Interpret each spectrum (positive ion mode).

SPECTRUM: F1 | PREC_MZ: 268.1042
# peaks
136.0618, 100% "C5H6N5+ (C5H8O4 lost)"
268.1040, 7% "C10H14N5O4+ (precursor)"
Tentatively Adenosine, Nc1ncnc2c1ncn2C1OC(CO)C(O)C1O or a related isomer (C10H13N5O4, [M+H]+). (p = 0.54). CE 27.5.
Chance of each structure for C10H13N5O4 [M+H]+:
  2-(hydroxymethyl)-5-(2-imino-1H-purin-9-yl)oxolane-3,4-diol, N=c1nc2c(c[nH]1)ncn2C1OC(CO)C(O)C1O 0.21
  2-(6-aminopurin-9-yl)-5-methoxyoxolane-3,4-diol, COC1OC(n2cnc3c(N)ncnc32)C(O)C1O 0.09
  Adenosine, Nc1ncnc2c1ncn2C1OC(CO)C(O)C1O 0.09
  2-(hydroxymethyl)-5-(6-imino-7H-purin-1-yl)oxolane-3,4-diol, N=c1c2[nH]cnc2ncn1C1OC(CO)C(O)C1O 0.03
  other 0.58

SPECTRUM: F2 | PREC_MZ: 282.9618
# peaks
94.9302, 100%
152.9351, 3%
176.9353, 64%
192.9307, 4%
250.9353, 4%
Likely inorganic or metal-containing ion. (p = 0.80). CE 27.5.

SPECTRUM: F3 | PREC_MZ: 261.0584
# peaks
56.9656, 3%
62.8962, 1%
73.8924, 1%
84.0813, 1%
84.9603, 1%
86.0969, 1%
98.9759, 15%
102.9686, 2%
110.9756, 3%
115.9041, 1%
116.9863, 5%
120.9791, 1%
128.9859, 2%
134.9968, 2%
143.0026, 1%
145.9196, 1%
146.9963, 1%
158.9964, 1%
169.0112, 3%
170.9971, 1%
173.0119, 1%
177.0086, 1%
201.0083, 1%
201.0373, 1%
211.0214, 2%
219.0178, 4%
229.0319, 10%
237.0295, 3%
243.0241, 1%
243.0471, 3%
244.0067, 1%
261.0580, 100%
Tentative composition C8H14NaO8+. This spectrum alone may not be enough to confirm it. CE 27.5.

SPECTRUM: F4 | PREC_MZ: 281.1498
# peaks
57.0344, 3%
69.0344, 4% "C4H5O+"
147.0918, 73% "C9H11N2+ (C5H10O4 lost)"
281.1496, 100% "C14H21N2O4+ (precursor)"
Tentative composition C14H21N2O4+. (p = 0.77). CE 27.5.

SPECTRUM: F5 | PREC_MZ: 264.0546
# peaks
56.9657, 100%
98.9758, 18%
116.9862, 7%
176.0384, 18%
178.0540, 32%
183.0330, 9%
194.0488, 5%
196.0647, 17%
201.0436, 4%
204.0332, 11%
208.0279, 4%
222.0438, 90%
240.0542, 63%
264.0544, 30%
Probably not a sample metabolite as such: calcium adduct ion, CaC11H14NO4+. (p = 0.88). CE 27.5.

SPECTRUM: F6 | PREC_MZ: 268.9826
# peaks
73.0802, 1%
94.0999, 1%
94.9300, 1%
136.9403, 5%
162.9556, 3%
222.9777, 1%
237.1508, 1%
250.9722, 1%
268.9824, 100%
Likely inorganic or metal-containing ion. (p = 0.80). CE 27.5.

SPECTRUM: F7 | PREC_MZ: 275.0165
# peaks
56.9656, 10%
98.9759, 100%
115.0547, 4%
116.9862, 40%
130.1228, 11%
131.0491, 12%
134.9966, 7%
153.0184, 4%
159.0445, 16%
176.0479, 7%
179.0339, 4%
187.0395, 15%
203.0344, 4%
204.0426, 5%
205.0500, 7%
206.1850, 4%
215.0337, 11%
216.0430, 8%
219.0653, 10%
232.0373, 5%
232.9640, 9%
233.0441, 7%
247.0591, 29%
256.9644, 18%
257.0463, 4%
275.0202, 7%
Probably not a sample metabolite as such: calcium adduct ion, CaC11H11N2O2S+. (p = 0.57). CE 27.5.

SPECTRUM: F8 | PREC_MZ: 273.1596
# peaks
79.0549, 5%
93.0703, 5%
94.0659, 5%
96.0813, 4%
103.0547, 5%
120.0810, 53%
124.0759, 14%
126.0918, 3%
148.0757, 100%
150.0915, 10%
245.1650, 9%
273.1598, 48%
Tentative formulas, best first: C16H21N2O2+ (score 0.75, explains 88%). If right, neutral C16H20N2O2, [M+H]+. Assuming C16H21N2O2+: peaks explained: 245.1650 C15H21N2O+, 150.0915 C9H12NO+, 148.0757 C9H10NO+, 124.0759 C7H10NO+, 120.0810 C8H10N+, 103.0547 C8H7+, 94.0659 C6H8N+, 93.0703 C7H9+, 79.0549 C6H7+. CE 27.5.

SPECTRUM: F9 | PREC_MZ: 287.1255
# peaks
59.0860, 1% "C4H11+"
67.0551, 1% "C5H7+"
71.0498, 1% "C4H7O+"
81.0705, 1% "C6H9+"
96.0571, 1%
113.0608, 1%
255.9583, 1%
287.1254, 100% "C15H20NaO4+ (precursor)"
Tentative composition C15H20NaO4+. (p = 0.53). CE 27.5.

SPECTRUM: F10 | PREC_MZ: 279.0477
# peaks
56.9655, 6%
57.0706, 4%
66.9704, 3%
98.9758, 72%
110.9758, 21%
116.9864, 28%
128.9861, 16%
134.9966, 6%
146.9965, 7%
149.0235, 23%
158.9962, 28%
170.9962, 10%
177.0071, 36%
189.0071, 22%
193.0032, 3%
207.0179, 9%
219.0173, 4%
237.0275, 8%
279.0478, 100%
Probably not a sample metabolite as such: calcium adduct ion, CaC5H16N2O7Na+. (p = 0.68). CE 27.5.

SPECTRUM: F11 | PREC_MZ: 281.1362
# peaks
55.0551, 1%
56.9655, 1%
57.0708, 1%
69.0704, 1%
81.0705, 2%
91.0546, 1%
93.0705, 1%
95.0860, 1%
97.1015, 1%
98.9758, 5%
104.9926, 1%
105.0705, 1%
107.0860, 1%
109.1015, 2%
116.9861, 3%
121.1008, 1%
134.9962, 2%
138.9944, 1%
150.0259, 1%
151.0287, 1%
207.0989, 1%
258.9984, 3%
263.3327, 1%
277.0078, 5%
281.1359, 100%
Fragments with one fitting formula: 121.1008 C9H13+, 109.1015 C8H13+, 107.0860 C8H11+, 105.0705 C8H9+, 97.1015 C7H13+, 95.0860 C7H11+, 93.0705 C7H9+, 91.0546 C7H7+, 81.0705 C6H9+, 69.0704 C5H9+. CE 27.5.

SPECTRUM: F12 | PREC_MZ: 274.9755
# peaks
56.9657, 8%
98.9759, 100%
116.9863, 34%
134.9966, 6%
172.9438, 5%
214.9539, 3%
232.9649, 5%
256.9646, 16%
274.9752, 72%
Likely inorganic or metal-containing ion. (p = 0.80). CE 27.5.

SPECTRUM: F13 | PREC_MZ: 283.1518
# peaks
55.0186, 1% "C3H3O+"
55.0550, 2% "C4H7+"
57.0343, 2% "C3H5O+"
67.0552, 2% "C5H7+"
69.0705, 1% "C5H9+"
79.0548, 4% "C6H7+"
81.0706, 3% "C6H9+"
83.0861, 1% "C6H11+"
89.0603, 1% "C4H9O2+ (C9H15NaO3 lost)"
91.0548, 1% "C7H7+ (C6H17NaO5 lost)"
93.0705, 5% "C7H9+ (C6H15NaO5 lost)"
95.0498, 1% "C6H7O+ (C7H17NaO4 lost)"
95.0860, 4% "C7H11+ (C6H13NaO5 lost)"
97.0290, 1% "C5H5O2+ (C8H19NaO3 lost)"
97.0650, 1% "C6H9O+ (C7H15NaO4 lost)"
98.9759, 3%
105.0699, 1% "C8H9+ (C5H15NaO5 lost)"
107.0494, 1% "C7H7O+ (C6H17NaO4 lost)"
107.0859, 3% "C8H11+ (C5H13NaO5 lost)"
109.1020, 1% "C8H13+ (C5H11NaO5 lost)"
116.9862, 2%
117.0704, 1% "C9H9+ (C4H15NaO5 lost)"
119.0857, 1% "C9H11+ (C4H13NaO5 lost)"
121.0651, 1% "C8H9O+ (C5H15NaO4 lost)"
121.1013, 1% "C9H13+ (C4H11NaO5 lost)"
134.9967, 1%
135.1169, 5% "C10H15+ (C3H9NaO5 lost)"
145.1010, 4% "C11H13+ (C2H11NaO5 lost)"
163.1117, 7% "C11H15O+ (C2H9NaO4 lost)"
181.1221, 2% "C11H17O2+ (C2H7NaO3 lost)"
227.1277, 10% "C12H19O4+ (CH5NaO lost)"
233.1146, 2%
259.9985, 1%
265.1414, 1% "C13H22NaO4+ (H2O lost)"
278.0106, 2%
283.1516, 100% "C13H24NaO5+ (precursor)"
Tentative composition C13H24NaO5+. This spectrum alone may not be enough to confirm it. (p = 0.64). CE 27.5.

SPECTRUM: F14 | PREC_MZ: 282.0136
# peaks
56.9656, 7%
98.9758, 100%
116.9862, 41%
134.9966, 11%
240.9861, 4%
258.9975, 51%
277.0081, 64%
Probably not a sample metabolite as such: calcium adduct ion, CaC6H12NO9+. (p = 0.74). CE 27.5.

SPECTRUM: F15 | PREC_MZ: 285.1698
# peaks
55.0551, 26% "C4H7+"
57.0344, 53% "C3H5O+"
67.0551, 45% "C5H7+"
69.0649, 26%
69.0706, 12% "C5H9+"
71.0500, 13% "C4H7O+"
79.0550, 37% "C6H7+"
81.0342, 80% "C5H5O+"
81.0706, 58% "C6H9+"
83.0499, 24% "C5H7O+"
83.0863, 36% "C6H11+"
85.0291, 100% "C4H5O2+"
85.0655, 8% "C5H9O+"
91.0548, 51% "C7H7+ (C8H18O5 lost)"
93.0705, 31% "C7H9+ (C8H16O5 lost)"
95.0498, 44% "C6H7O+ (C9H18O4 lost)"
95.0860, 21% "C7H11+ (C8H14O5 lost)"
105.0705, 37% "C8H9+ (C7H16O5 lost)"
107.0496, 10% "C7H7O+ (C8H18O4 lost)"
107.0862, 15% "C8H11+ (C7H14O5 lost)"
109.0654, 12% "C7H9O+ (C8H16O4 lost)"
111.0809, 21% "C7H11O+ (C8H14O4 lost)"
113.0601, 9% "C6H9O2+ (C9H16O3 lost)"
119.0860, 34% "C9H11+ (C6H14O5 lost)"
121.1015, 18% "C9H13+ (C6H12O5 lost)"
129.0701, 14% "C10H9+ (C5H16O5 lost)"
131.0857, 23% "C10H11+ (C5H14O5 lost)"
133.1012, 19% "C10H13+ (C5H12O5 lost)"
147.1171, 25% "C11H15+ (C4H10O5 lost)"
149.0961, 10% "C10H13O+ (C5H12O4 lost)"
157.1014, 26% "C12H13+ (C3H12O5 lost)"
165.1277, 9% "C11H17O+ (C4H8O4 lost)"
175.1121, 26% "C12H15O+ (C3H10O4 lost)"
193.1225, 90% "C12H17O2+ (C3H8O3 lost)"
211.1329, 83% "C12H19O3+ (C3H6O2 lost)"
285.1696, 90% "C15H25O5+ (precursor)"
C15H25O5+; most likely C15H24O5 as [M+H]+. No structure assigned. Class: Fatty Acyls. (p = 0.73). CE 27.5.
Chance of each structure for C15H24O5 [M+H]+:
  O=C(CCCCCCCc1ccco1)OCC(O)CO (in silico) 0.11
  CCC=CCC1C(=O)CCC1CC(=O)OCC(O)CO 0.10
  other 0.79

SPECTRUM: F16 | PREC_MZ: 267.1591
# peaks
53.0396, 3%
55.0552, 7% "C4H7+"
57.0344, 19% "C3H5O+"
67.0551, 11% "C5H7+"
79.0550, 13% "C6H7+ (C9H16O4 lost)"
81.0342, 100% "C5H5O+ (C10H18O3 lost)"
81.0706, 13% "C6H9+ (C9H14O4 lost)"
83.0500, 6% "C5H7O+ (C10H16O3 lost)"
83.0863, 12% "C6H11+ (C9H12O4 lost)"
91.0549, 17% "C7H7+ (C8H16O4 lost)"
93.0704, 9% "C7H9+ (C8H14O4 lost)"
95.0497, 20% "C6H7O+ (C9H16O3 lost)"
95.0862, 5% "C7H11+ (C8H12O4 lost)"
105.0703, 15% "C8H9+ (C7H14O4 lost)"
107.0497, 5% "C7H7O+ (C8H16O3 lost)"
107.0861, 4%
109.0651, 4%
111.0809, 6% "C7H11O+ (C8H12O3 lost)"
119.0859, 12% "C9H11+ (C6H12O4 lost)"
121.1016, 5% "C9H13+ (C6H10O4 lost)"
129.0703, 7% "C10H9+ (C5H14O4 lost)"
131.0857, 7% "C10H11+ (C5H12O4 lost)"
133.0647, 3%
133.1015, 4%
147.1169, 7% "C11H15+ (C4H8O4 lost)"
149.0965, 4%
157.1012, 8% "C12H13+ (C3H10O4 lost)"
175.1119, 9% "C12H15O+ (C3H8O3 lost)"
193.1226, 21% "C12H17O2+ (C3H6O2 lost)"
211.1330, 4%
267.1587, 63% "C15H23O4+ (precursor)"
C15H23O4+; most likely C15H22O4 as [M+H]+. No structure assigned. (p = 0.75). CE 27.5.
Chance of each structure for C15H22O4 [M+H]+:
  O=C(CCCCCCCc1ccco1)OCC1CO1 (in silico) 0.14
  other 0.86

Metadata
Study organism: Bergenia purpurascens
Instrument: Q Exactive
Title: Reference metabolome of Bergenia purpurascens, several tissues, redundant spectra removed
